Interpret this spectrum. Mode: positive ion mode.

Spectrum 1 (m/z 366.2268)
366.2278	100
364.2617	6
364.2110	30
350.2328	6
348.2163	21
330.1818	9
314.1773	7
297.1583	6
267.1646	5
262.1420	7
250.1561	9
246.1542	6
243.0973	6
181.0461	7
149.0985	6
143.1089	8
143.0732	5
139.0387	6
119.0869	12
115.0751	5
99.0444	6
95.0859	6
Tentative composition C18H33NNaO5+. This ion alone may not settle the call. Estimated probability 0.79. RT = 3.8 min.
Annotated peaks: 366.2278: precursor; 348.2163: C18H31NNaO4+ loss of H2O; 262.1420: C13H21NNaO3+ loss of C5H12O2; 149.0985: C10H13O+; 143.1089: C8H15O2+; 143.0732: C7H11O3+; 119.0869: C9H11+; 115.0751: C6H11O2+; 99.0444: C5H7O2+; 95.0859: C7H11+

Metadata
Source: Homo sapiens
MS platform: maXis
Preparation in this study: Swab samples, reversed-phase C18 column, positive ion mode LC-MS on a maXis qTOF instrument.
Study design: Skin and body-site metabolomes of human volunteers (surfers) sampled at several body sites. Each volunteer was swabbed at up to nine body sites, allowing comparison of metabolite profiles between body sites.
Material: swab, ear
Method: C18 column, positive mode, maXis
Study: Surferbiome Morocco
